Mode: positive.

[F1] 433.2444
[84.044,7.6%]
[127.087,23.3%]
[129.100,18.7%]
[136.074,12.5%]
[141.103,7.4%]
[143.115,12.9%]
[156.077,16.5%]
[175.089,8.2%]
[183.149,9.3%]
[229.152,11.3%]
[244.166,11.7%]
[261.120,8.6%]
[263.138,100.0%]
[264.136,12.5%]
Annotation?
Tentative composition C22H33N4O5+. tR 188 s.
Annotated peaks: 264.136: C13H18N3O3+; 263.138: C14H19N2O3+; 261.120: C9H17N4O5+; 244.166: C11H22N3O3+; 229.152: C11H21N2O3+; 183.149: C10H19N2O+; 156.077: C6H10N3O2+; 141.103: C7H13N2O+; 129.100: C6H13N2O+; 127.087: C6H11N2O+; 84.044: C4H6NO+
Structure candidates for C22H32N4O5 [M+H]+, most likely first: CC(N)C(=O)NC(C(=O)N1CCCC1C(=O)NC(Cc1ccccc1)C(=O)O)C(C)C: 38%; something else: 62%

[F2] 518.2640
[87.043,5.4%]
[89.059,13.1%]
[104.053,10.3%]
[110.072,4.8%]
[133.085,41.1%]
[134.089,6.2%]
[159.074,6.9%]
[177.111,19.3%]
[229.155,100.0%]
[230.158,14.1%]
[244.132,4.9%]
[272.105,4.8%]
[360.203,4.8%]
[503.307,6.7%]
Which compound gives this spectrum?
C23H37N5NaO7+; most likely C23H37N5O7 as [M+Na]+. No structure assigned. A better scan would help confirm this. tR 189 s.
Annotated peaks: 133.085: C6H13O3+; 110.072: C5H8N3+; 89.059: C4H9O2+

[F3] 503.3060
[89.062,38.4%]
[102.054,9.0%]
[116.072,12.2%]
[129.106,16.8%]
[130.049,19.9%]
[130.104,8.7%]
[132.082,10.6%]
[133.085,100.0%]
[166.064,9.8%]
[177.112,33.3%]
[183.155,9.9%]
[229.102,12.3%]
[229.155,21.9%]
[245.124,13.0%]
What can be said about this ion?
[M+H]+ of C22H46O12, probably undecaethylene glycol, OCCOCCOCCOCCOCCOCCOCCOCCOCCOCCOCCO. tR 190 s.
Annotated peaks: 229.102: C18H13+; 177.112: C8H17O4+ from *CCOCCOCCOCCO; 133.085: C6H13O3+ from *CCOCCOCCO
Structure candidates for C22H46O12 [M+H]+, most likely first: undecaethylene glycol, OCCOCCOCCOCCOCCOCCOCCOCCOCCOCCOCCO: 83%; something else: 17%

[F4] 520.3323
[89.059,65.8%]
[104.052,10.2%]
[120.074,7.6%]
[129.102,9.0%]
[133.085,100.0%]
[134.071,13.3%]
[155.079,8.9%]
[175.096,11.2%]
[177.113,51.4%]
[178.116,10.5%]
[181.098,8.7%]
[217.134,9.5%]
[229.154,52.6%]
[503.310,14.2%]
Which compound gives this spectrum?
[M+NH4]+ of C22H46O12, probably undecaethylene glycol, OCCOCCOCCOCCOCCOCCOCCOCCOCCOCCOCCO. tR 190 s.
Annotated peaks: 503.310: C22H47O12+; 177.113: C8H17O4+ from *CCOCCOCCOCCO; 175.096: C8H15O4+; 133.085: C6H13O3+ from *CCOCCOCCO; 89.059: C4H9O2+ from *CCOCCO
Structure candidates for C22H46O12 [M+NH4]+, most likely first: undecaethylene glycol, OCCOCCOCCOCCOCCOCCOCCOCCOCCOCCOCCO: 83%; CCOC(O)COCCOCCOCCOCCOCCOCCOCCOCCOCCO: 9%; something else: 8%

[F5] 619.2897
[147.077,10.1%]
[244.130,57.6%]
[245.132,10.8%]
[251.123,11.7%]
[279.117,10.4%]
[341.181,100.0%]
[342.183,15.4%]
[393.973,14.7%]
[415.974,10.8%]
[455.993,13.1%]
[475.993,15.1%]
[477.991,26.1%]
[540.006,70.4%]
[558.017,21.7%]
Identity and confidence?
C29H43N6O7S+; most likely C29H42N6O7S as [M+H]+. No structure assigned. tR 190 s.

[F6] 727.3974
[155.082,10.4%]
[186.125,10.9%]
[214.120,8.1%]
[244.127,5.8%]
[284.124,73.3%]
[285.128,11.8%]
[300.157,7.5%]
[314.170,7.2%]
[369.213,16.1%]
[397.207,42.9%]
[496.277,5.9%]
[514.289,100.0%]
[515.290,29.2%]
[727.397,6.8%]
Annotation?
Tentative composition C32H55N8O11+. tR 191 s.
Annotated peaks: 727.397: precursor; 186.125: C8H16N3O2+; 155.082: C7H11N2O2+

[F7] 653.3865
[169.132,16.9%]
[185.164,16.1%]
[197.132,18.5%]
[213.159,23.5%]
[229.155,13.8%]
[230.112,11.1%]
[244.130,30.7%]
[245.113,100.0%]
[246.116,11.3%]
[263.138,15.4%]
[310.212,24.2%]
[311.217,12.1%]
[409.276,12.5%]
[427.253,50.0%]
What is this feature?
Tentatively CC(C)CC(NC(=O)C(N)C(C)C)C(=O)N1CCCC1C(=O)NC(C(=O)N1CCCC1C(=O)NC(CCC(=O)O)C(=O)O)C(C)C or a related isomer (C31H52N6O9, [M+H]+). tR 191 s.
Annotated peaks: 310.212: C16H28N3O3+; 263.138: C14H19N2O3+; 244.130: C10H18N3O4+; 230.112: C9H16N3O4+; 229.155: C11H21N2O3+; 213.159: C11H21N2O2+; 197.132: C15H17+; 185.164: C10H21N2O+
Structure candidates for C31H52N6O9 [M+H]+, most likely first: CC(C)CC(NC(=O)C(N)C(C)C)C(=O)N1CCCC1C(=O)NC(C(=O)N1CCCC1C(=O)NC(CCC(=O)O)C(=O)O)C(C)C: 33%; something else: 67%

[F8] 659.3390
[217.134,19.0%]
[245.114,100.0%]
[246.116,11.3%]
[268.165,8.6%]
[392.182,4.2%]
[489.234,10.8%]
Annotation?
[M+H]+ of C32H46N6O9; probably CC(NC(=O)C(N)C(C)C)C(=O)N1CCCC1C(=O)NC(Cc1ccccc1)C(=O)N1CCCC1C(=O)NC(CCC(=O)O)C(=O)O or a near isomer. Class: Carboxylic acids and derivatives. tR 193 s.
Annotated peaks: 268.165: C13H22N3O3+; 217.134: C13H17N2O+
Structure candidates for C32H46N6O9 [M+H]+, most likely first: CC(NC(=O)C(N)C(C)C)C(=O)N1CCCC1C(=O)NC(Cc1ccccc1)C(=O)N1CCCC1C(=O)NC(CCC(=O)O)C(=O)O: 80%; something else: 20%

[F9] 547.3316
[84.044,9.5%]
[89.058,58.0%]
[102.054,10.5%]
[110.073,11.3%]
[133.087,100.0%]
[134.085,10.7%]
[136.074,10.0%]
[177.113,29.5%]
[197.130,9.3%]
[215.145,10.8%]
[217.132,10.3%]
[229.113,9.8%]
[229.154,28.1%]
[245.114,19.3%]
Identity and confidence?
[M+H]+ of C24H50O13, probably dodecaethylene glycol, OCCOCCOCCOCCOCCOCCOCCOCCOCCOCCOCCOCCO. Class: Organooxygen compounds. tR 194 s.
Annotated peaks: 245.114: C15H17O3+; 215.145: C15H19O+; 177.113: C8H17O4+ from *CCOCCOCCOCCO; 133.087: C6H13O3+ from *CCOCCOCCO; 89.058: C4H9O2+ from *CCOCCO
Structure candidates for C24H50O13 [M+H]+, most likely first: dodecaethylene glycol, OCCOCCOCCOCCOCCOCCOCCOCCOCCOCCOCCOCCO: 82%; something else: 18%

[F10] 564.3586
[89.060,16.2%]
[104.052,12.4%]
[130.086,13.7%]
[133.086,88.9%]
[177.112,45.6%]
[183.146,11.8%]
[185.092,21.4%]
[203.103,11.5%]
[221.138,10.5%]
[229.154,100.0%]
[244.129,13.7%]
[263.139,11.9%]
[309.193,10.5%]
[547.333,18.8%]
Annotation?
Tentative composition C24H54NO13+. tR 195 s.
Annotated peaks: 547.333: C24H51O13+; 309.193: C14H29O7+; 221.138: C10H21O5+; 177.112: C8H17O4+; 133.086: C6H13O3+; 89.060: C4H9O2+

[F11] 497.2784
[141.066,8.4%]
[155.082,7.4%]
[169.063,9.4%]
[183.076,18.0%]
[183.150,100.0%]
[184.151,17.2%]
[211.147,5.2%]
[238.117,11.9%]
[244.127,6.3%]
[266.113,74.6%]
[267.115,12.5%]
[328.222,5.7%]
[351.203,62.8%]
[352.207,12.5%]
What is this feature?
C23H38N5O7+; most likely C23H37N5O7 as [M+H]+. No structure assigned. The selected precursor is its M+1 isotope peak. tR 197 s.

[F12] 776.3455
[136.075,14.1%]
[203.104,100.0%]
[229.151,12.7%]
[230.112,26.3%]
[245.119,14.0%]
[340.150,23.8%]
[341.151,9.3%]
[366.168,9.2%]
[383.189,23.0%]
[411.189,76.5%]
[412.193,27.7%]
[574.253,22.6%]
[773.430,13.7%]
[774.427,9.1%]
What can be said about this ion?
C35H50N7O13+; most likely C35H49N7O13 as [M+H]+. No structure assigned. A better scan would help confirm this. tR 197 s.
Annotated peaks: 136.075: C8H10NO+

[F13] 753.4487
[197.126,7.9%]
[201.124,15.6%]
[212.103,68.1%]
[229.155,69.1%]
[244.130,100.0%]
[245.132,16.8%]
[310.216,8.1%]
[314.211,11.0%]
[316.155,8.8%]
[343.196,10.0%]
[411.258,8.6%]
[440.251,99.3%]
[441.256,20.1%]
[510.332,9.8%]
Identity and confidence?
C35H61N8O10+; most likely C35H60N8O10 as [M+H]+. No structure assigned. tR 197 s.
Annotated peaks: 229.155: C11H21N2O3+; 212.103: C9H14N3O3+; 201.124: C9H17N2O3+

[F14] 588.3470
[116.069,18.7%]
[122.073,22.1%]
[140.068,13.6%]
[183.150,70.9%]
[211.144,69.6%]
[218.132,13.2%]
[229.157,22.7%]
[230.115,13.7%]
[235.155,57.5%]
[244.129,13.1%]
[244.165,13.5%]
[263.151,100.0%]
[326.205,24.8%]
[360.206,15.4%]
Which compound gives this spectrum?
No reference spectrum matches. No confident formula. By mass alone: 116.069 C5H10NO2+. tR 197 s.

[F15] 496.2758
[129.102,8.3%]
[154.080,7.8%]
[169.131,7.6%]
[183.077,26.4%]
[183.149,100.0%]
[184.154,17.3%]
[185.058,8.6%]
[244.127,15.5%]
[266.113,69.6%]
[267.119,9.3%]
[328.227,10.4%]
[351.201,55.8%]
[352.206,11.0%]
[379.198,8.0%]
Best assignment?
C23H38N5O7+; most likely C23H37N5O7 as [M+H]+. No structure assigned. tR 198 s.
Annotated peaks: 379.198: C18H27N4O5+; 351.201: C17H27N4O4+; 328.227: C21H30NO2+; 266.113: C12H16N3O4+; 183.149: C10H19N2O+; 183.077: C8H11N2O3+; 154.080: C3H12N3O4+; 129.102: C6H13N2O+
Structure candidates for C23H37N5O7 [M+H]+, most likely first: CCC(C)C(NC(=O)C1CCCN1C(=O)CNC(=O)C1CCC(=O)N1)C(=O)NC(C(=O)O)C(C)C (in silico): 9%; CC(C)CC(NC(=O)C1CCCN1C(=O)CNC(=O)C1CCC(=O)N1)C(=O)NC(C(=O)O)C(C)C (in silico): 3%; something else: 88%

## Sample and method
Acquired on: maXis
Sample: time: 0 h; setting: bioreactor; treatment: Leucochoic acid
Study: Bile Acid Bioreactor Samples
Accession: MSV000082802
